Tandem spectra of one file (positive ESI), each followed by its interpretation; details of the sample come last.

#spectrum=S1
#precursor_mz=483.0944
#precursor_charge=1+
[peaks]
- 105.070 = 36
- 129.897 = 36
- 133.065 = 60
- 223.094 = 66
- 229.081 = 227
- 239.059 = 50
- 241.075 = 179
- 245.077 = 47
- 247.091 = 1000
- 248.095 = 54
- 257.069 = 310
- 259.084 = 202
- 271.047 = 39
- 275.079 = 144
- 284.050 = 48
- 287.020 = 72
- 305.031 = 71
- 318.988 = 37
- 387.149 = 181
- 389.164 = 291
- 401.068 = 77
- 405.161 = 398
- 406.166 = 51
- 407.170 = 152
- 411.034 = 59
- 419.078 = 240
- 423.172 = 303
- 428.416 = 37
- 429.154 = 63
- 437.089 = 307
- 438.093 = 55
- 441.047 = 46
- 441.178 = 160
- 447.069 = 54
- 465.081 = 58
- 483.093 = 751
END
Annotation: Losses from the precursor: CH2O2 to 437.089, CH2O2 + H2O to 419.078. No confident formula. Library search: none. Observed at 1.9 min.

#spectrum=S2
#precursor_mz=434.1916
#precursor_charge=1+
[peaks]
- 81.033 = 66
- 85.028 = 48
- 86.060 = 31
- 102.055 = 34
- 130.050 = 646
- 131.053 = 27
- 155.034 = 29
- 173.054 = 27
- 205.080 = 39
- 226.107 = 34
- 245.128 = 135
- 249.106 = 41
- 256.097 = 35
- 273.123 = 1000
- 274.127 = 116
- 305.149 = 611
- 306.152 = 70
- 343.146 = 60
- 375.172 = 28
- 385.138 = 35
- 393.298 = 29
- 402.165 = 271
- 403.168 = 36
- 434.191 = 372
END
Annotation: Losses from the precursor: CH4O to 402.165, C5H7NO3 to 305.149. Peaks explained: 402.165 C20H24N3O6+, 305.149 C16H21N2O4+, 273.123 C15H17N2O3+, 130.050 C5H8NO3+. Best ion formula, uncertain: C21H28N3O7+. Observed at 2.3 min.

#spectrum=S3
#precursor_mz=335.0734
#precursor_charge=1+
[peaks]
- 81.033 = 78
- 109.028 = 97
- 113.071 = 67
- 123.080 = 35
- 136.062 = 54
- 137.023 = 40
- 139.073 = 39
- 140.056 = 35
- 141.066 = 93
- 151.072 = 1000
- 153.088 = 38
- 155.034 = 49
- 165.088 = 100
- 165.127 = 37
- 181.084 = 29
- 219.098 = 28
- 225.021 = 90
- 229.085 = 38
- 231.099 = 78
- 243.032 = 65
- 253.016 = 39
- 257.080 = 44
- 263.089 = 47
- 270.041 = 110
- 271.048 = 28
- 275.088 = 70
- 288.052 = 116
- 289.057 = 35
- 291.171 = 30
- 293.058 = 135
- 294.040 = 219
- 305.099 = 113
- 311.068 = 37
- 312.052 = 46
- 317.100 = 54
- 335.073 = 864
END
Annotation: By mass alone: 141.066 C6H9N2O2+, 136.062 C5H6N5+, 113.071 C5H9N2O+, 109.028 C6H5O2+, 81.033 C5H5O+. No confident formula. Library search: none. Observed at 2.2 min.

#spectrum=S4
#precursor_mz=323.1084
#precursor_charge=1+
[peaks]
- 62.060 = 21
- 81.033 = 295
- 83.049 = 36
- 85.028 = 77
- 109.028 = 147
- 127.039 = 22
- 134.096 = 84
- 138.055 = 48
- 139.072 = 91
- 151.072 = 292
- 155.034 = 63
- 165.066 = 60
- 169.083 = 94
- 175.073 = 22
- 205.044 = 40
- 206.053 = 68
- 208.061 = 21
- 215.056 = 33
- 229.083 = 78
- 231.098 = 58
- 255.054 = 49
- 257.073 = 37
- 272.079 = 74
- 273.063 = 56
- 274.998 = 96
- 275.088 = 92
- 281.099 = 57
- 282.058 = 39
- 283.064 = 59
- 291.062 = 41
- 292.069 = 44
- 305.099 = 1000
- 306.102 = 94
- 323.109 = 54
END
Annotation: Losses from the precursor: H2O to 305.099. By mass alone: 155.034 C7H7O4+, 109.028 C6H5O2+, 85.028 C4H5O2+, 81.033 C5H5O+. Tentative formulas, best first: C14H20NaO7+ (68% of fragment height). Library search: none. Observed at 2.1 min.

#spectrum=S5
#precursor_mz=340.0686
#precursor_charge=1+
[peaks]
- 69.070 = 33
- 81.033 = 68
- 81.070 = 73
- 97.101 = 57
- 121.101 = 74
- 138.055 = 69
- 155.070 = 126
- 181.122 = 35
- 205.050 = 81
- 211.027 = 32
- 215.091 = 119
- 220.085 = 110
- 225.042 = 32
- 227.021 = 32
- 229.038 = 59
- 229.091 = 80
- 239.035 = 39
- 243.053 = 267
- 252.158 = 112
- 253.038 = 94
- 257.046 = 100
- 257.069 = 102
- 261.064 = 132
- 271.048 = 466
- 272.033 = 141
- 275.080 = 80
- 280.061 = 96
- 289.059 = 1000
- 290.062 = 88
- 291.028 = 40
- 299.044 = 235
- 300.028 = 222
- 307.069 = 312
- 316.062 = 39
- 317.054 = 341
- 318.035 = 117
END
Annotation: Reads as metal adduct ion. Observed at 1.8 min.

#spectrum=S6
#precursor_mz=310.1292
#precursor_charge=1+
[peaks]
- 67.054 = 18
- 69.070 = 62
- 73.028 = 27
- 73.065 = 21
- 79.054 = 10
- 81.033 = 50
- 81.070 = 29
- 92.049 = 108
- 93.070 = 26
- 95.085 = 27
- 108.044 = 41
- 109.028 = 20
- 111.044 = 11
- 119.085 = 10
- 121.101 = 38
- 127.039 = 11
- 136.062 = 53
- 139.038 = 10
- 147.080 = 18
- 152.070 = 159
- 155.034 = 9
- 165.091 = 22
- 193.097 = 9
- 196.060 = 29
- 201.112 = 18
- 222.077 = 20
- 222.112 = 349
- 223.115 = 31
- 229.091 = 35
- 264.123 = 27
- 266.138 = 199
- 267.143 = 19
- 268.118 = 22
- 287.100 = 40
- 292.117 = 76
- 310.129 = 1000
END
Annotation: By mass alone: 152.070 C8H10NO2+, 136.062 C5H6N5+, 108.044 C6H6NO+, 92.049 C6H6N+, 81.070 C6H9+, 81.033 C5H5O+, 73.028 C3H5O2+, 69.070 C5H9+. Commonly read as 136.062 (protonated adenine), though other structures fit. No confident formula. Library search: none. Observed at 1.3 min.

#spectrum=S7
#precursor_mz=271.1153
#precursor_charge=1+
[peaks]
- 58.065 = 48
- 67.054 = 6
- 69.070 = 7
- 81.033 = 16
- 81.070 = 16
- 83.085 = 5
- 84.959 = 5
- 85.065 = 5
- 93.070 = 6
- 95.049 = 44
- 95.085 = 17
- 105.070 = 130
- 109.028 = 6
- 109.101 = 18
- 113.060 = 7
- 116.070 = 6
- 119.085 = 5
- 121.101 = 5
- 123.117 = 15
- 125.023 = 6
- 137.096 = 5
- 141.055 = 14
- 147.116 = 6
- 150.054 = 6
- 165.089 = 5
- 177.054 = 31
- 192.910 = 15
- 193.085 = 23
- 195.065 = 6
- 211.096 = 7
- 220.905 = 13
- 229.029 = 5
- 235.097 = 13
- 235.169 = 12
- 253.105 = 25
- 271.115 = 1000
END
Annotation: Losses from the precursor: H2O to 253.105. Best ion formula, uncertain: C11H20NaO6+. This ion alone may not settle the call. Observed at 2.1 min.

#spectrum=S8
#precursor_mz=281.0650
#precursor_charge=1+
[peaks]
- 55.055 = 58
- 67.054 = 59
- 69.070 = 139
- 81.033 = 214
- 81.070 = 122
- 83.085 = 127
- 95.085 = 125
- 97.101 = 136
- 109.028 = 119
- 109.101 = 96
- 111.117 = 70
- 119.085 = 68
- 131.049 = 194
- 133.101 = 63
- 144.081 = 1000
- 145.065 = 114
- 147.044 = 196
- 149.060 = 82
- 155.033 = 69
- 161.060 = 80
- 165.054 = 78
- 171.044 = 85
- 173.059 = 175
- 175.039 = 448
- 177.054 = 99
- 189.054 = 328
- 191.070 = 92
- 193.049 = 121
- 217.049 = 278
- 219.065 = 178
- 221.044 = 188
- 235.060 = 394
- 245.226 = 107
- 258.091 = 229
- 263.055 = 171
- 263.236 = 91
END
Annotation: Losses from the precursor: H2O to 263.055, CH2O2 to 235.060, C2H4O2 to 221.044, CH2O2 + H2O to 217.049. Composition C13H13O7+; not identified further. Observed at 2.3 min.

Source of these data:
Species: Alternaria
MS platform: Q Exactive
Study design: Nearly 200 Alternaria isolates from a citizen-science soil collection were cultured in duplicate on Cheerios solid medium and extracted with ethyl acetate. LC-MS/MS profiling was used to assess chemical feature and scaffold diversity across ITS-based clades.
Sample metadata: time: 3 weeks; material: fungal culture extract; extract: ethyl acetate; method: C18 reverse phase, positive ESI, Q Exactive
Data set: Chemical and Genetic Fungal Diversity
